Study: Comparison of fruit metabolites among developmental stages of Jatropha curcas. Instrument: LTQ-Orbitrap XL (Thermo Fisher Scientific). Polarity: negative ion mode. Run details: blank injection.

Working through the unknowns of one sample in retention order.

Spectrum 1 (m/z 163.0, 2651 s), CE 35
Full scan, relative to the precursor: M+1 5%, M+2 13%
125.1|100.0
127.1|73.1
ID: Tentative composition C6H3Cl2O-. The selected precursor is its M+2 isotope peak.

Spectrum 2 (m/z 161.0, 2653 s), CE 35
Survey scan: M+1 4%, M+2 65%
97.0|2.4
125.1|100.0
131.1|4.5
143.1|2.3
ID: The ion is C6H3Cl2O-. This scan alone may not settle the call.

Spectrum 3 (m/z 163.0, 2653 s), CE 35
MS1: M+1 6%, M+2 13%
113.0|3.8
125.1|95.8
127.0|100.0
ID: Tentative composition C6H3Cl2O-. The selected precursor is its M+2 isotope peak.

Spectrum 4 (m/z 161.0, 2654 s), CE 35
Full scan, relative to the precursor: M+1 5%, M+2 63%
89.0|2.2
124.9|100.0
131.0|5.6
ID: The ion is C6H3Cl2O-. This scan alone may not settle the call.

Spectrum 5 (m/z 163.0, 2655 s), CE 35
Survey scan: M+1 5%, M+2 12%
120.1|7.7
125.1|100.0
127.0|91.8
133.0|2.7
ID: Tentative composition C6H3Cl2O-. The selected precursor is its M+2 isotope peak.

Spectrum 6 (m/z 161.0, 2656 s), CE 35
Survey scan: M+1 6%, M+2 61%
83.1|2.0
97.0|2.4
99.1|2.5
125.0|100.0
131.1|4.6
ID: The ion is C6H3Cl2O-. This scan alone may not settle the call.

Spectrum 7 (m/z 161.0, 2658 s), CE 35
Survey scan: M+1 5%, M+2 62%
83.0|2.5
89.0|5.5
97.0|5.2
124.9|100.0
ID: The ion is C6H3Cl2O-. This scan alone may not settle the call.

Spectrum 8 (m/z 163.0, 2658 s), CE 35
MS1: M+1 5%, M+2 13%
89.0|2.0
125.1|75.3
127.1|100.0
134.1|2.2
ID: Tentative composition C6H3Cl2O-. The selected precursor is its M+2 isotope peak.

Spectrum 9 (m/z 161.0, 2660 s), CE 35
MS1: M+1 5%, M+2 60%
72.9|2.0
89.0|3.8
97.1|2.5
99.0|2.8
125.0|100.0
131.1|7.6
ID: The ion is C6H3Cl2O-. Possibly formed in the source.

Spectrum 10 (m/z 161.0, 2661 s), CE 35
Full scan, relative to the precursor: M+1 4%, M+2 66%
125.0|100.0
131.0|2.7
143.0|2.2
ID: The ion is C6H3Cl2O-. Possibly formed in the source.

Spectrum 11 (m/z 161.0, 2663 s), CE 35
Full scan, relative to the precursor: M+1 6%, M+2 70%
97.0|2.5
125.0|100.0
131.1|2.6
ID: The ion is C6H3Cl2O-. Possibly formed in the source.

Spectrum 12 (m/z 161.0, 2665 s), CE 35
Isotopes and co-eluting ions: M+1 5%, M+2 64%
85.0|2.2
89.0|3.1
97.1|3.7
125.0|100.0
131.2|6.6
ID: Tentative composition C6H3Cl2O-. This scan alone may not settle the call.

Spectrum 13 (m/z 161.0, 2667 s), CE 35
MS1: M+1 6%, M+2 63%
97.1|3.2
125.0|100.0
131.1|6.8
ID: Tentative composition C6H3Cl2O-. This scan alone may not settle the call.

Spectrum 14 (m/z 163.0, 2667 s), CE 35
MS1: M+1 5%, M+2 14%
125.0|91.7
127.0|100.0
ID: Tentative composition C6H3Cl2O-. The selected precursor is its M+2 isotope peak.

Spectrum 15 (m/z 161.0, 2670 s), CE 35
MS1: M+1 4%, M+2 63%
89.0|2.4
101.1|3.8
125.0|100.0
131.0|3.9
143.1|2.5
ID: Tentative composition C6H3Cl2O-. This scan alone may not settle the call.

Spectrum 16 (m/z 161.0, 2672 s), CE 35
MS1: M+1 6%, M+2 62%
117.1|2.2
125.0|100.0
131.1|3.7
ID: Tentative composition C6H3Cl2O-. Possibly formed in the source.

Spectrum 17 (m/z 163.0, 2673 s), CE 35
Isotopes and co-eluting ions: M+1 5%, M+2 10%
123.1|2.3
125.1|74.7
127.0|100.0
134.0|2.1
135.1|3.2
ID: Tentative composition C6H3Cl2O-. The selected precursor is its M+2 isotope peak.

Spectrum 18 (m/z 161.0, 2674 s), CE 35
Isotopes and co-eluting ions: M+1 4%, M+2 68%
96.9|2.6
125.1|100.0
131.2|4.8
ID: Tentative composition C6H3Cl2O-. Possibly formed in the source.

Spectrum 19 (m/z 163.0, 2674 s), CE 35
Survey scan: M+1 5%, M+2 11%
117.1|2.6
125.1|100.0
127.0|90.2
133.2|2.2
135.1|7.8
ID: Tentative composition C6H3Cl2O-. The selected precursor is its M+2 isotope peak.

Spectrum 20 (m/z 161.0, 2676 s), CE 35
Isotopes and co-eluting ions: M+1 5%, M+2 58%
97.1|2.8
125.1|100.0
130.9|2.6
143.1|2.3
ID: Tentative composition C6H3Cl2O-. Possibly formed in the source.

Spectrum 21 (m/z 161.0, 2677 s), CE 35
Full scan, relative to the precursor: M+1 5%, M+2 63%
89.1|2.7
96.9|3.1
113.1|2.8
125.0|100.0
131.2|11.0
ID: Tentative composition C6H3Cl2O-. This scan alone may not settle the call.

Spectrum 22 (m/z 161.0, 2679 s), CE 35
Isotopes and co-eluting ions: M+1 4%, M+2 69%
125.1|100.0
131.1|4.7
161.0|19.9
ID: The ion is C6H3Cl2O-. This scan alone may not settle the call.
